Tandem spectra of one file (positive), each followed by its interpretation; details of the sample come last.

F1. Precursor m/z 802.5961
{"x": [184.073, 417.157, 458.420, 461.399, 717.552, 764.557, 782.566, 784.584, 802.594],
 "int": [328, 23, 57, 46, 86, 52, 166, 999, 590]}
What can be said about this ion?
A weak lead: PC 36:2;O, C44H84NO9P, [M+H]+. It comes off at 5.1 min.
Peak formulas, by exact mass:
802.594 = C44H85NO9P+ (precursor)
784.584 = C44H83NO8P+
461.399 = C30H53O3+
458.420 = C27H56NO4+
184.073 = C5H15NO4P+

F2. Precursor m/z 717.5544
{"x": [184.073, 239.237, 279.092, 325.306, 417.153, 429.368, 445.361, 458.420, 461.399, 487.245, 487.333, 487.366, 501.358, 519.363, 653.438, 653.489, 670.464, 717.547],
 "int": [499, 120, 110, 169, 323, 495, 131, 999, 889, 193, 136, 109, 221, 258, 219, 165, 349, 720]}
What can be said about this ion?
A weak lead: SM 34:2;O3, C39H77N2O7P, [M+H]+. It comes off at 5.1 min.
Peak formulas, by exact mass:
717.547 = C39H78N2O7P+ (precursor)
653.489 = C38H70O6P+
487.366 = C26H52N2O4P+
461.399 = C30H53O3+
458.420 = C27H56NO4+
429.368 = C24H49N2O4+
239.237 = C16H31O+
184.073 = C5H15NO4P+

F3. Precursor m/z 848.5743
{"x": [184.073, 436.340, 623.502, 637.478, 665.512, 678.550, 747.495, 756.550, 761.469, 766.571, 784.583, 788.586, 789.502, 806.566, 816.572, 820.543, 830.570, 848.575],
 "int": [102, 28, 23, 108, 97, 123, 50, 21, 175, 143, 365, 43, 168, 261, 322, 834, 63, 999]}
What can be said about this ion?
Mass differences fit C2H4 to 820.543, C2H2O to 806.566, C3H9N to 789.502. It comes off at 5.2 min.

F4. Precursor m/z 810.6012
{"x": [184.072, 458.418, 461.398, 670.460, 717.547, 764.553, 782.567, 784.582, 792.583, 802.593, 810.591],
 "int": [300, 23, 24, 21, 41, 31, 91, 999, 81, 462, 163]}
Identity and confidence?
Likely formula C46H84NO8P ([M+H]+, ion C46H85NO8P+). It comes off at 5.2 min.
Peak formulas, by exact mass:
810.591 = C46H85NO8P+ (precursor)
792.583 = C46H83NO7P+
784.582 = C44H83NO8P+
782.567 = C44H81NO8P+
184.072 = C5H15NO4P+

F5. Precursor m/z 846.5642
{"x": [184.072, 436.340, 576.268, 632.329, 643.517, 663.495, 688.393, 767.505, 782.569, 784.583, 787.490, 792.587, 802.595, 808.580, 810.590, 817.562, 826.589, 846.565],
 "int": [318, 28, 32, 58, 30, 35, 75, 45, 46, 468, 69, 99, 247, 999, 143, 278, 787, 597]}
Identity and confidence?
Tentative composition C46H82NNaO9P+. This scan alone may not settle the call. Some main peaks are unassigned, so the spectrum may be mixed. It comes off at 5.2 min.

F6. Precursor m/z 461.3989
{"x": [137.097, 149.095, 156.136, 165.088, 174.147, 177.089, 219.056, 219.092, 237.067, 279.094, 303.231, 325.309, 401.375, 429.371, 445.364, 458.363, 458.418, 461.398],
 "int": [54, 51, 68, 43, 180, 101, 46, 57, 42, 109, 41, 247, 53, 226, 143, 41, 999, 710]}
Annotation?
Tentative composition C30H53O3+. This scan alone may not settle the call. Some main peaks are unassigned, so the spectrum may be mixed. It comes off at 5.1 min.

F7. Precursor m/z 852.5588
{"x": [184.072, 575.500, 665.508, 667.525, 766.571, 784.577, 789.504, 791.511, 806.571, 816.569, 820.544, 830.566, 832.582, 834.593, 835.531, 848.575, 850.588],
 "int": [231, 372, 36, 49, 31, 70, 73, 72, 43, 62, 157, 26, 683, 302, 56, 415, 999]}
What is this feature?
Tentative composition C43H83NO13P+. Some main peaks are unassigned, so the spectrum may be mixed. It comes off at 5.2 min.

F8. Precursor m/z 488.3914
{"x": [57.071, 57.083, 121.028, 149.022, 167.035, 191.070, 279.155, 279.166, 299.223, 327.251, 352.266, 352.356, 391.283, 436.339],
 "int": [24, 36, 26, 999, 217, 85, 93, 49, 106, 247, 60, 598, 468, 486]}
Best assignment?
Tentative composition C27H54NO6+. This scan alone may not settle the call. It comes off at 5.2 min.
Peak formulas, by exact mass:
436.339 = C26H46NO4+
352.356 = C23H46NO+
327.251 = C19H35O4+
191.070 = C11H11O3+
149.022 = C8H5O3+

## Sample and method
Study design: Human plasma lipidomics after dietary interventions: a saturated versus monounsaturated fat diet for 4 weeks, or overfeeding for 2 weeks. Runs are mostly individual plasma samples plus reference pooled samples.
Run type: pooled QC
Dataset: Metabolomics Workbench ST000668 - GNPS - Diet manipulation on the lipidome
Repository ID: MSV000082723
